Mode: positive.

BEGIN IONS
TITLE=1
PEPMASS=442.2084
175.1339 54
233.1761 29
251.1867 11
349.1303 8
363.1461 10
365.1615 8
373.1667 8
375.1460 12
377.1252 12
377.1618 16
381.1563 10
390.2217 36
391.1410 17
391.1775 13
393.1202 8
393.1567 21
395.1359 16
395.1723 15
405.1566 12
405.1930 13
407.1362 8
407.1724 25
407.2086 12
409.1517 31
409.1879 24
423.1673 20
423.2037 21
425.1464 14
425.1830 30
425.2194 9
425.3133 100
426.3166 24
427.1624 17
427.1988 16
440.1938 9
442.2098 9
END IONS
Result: Mass differences fit NH3 to 425.1830, H2O + NH3 to 407.1724. Observed at 10.5 min.

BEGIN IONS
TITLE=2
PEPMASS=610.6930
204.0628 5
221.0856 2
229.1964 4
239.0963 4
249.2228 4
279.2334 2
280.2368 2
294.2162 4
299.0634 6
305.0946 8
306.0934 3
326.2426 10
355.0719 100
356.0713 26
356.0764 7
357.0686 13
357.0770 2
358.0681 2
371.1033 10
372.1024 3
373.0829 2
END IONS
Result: Reads as siloxane background ion. Observed at 13.9 min.

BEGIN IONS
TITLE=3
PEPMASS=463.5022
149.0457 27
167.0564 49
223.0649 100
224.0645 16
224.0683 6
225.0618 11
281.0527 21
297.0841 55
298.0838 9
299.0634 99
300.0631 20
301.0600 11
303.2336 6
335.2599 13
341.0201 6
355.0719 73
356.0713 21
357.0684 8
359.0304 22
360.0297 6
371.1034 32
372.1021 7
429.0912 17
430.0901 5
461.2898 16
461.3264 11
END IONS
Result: Small ions: 167.0564 C6H7N4O2+, 149.0457 C6H5N4O+. Observed at 14.5 min.

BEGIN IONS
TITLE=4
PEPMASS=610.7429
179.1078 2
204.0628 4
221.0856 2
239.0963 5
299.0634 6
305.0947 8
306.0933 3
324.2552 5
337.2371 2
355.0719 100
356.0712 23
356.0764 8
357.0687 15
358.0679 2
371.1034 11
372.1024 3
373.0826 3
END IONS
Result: Reads as siloxane background ion. Observed at 14.1 min.

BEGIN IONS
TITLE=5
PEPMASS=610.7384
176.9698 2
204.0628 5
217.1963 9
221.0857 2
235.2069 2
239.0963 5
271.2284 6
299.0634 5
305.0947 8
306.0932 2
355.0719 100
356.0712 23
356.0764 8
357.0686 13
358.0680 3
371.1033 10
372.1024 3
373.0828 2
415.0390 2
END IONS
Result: Reads as siloxane background ion. Observed at 14.6 min.

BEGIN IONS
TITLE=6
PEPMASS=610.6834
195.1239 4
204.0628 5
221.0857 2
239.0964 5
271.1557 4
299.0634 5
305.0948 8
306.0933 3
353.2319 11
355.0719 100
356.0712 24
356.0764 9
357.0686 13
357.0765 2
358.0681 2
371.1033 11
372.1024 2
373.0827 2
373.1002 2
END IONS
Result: Reads as siloxane background ion. Observed at 13.7 min.

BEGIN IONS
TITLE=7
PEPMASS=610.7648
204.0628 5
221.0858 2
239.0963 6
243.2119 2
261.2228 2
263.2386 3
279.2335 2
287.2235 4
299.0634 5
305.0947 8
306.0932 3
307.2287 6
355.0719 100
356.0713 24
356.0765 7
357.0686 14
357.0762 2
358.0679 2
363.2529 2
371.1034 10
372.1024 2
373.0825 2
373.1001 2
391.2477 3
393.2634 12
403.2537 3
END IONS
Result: Reads as siloxane background ion. Observed at 14.4 min.

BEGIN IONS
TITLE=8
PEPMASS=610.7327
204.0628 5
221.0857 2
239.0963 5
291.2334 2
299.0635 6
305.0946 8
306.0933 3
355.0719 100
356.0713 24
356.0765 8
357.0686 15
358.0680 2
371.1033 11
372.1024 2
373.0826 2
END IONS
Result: Reads as siloxane background ion. Observed at 14.2 min.

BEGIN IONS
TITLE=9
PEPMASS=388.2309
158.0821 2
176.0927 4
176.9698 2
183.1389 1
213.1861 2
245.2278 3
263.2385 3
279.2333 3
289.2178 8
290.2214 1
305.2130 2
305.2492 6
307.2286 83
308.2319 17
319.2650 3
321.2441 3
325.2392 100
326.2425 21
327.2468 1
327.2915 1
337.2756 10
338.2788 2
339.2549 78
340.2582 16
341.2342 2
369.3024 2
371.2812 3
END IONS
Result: Tentative formulas, best first: C23H34NO2S+ 0.16. Observed at 14.6 min.

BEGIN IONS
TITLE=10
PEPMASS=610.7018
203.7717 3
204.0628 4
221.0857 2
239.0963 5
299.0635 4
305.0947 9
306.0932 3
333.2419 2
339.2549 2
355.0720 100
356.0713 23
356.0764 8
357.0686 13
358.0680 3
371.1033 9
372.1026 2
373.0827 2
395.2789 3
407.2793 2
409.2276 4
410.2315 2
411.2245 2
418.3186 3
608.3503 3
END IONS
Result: Reads as siloxane background ion. Observed at 14.8 min.

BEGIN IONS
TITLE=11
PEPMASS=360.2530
243.1758 3
251.2021 4
261.1864 13
277.2178 9
279.1971 97 C20H25N+•
280.2005 19
291.2547 3
293.2130 3
295.1922 4
297.2078 100 C20H27NO+•
298.2111 20
309.2442 8
311.2235 68 C21H29NO+•
312.2269 16
314.2708 3
335.2813 19
337.2393 7
343.1927 5
344.2817 5
345.2292 4
358.2665 11
END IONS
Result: Best ion formula, uncertain: C22H34NO3+. Observed at 13.8 min.

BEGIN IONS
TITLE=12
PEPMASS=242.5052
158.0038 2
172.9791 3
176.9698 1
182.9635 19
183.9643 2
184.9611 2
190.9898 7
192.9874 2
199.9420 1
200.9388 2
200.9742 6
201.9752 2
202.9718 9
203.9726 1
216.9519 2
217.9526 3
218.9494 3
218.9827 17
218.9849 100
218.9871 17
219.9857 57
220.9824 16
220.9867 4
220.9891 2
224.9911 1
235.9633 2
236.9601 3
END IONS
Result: Reads as inorganic or metal-containing ion. Observed at 1.5 min.

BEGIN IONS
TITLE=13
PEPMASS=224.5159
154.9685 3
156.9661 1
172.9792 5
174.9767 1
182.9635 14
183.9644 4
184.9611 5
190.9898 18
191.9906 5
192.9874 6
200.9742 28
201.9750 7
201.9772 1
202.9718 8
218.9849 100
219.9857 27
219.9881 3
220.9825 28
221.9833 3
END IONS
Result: Reads as inorganic or metal-containing ion. Observed at 1.5 min.

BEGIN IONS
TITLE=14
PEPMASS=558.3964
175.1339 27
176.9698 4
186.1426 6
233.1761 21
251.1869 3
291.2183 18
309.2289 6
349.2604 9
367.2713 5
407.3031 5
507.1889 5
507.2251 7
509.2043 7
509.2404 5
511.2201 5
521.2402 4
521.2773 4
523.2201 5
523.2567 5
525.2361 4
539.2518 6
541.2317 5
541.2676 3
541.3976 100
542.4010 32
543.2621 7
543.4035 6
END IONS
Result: Tentative formulas, best first: C28H57NNaO8+ 0.09. Observed at 11.7 min.

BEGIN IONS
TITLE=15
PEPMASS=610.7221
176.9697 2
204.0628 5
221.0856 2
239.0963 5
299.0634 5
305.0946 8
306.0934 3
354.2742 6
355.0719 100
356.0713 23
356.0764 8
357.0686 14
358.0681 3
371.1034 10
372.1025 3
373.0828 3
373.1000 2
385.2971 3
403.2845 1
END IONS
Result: Reads as siloxane background ion. Observed at 14.7 min.

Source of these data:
Source given for the study: environmental samples
Study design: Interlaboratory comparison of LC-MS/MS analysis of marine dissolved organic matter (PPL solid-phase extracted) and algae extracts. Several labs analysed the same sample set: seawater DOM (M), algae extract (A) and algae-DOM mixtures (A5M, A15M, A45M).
Sample: method: laboratory 23; material: algae extract 5% in marine DOM; extract: PPL solid-phase extraction
Dataset: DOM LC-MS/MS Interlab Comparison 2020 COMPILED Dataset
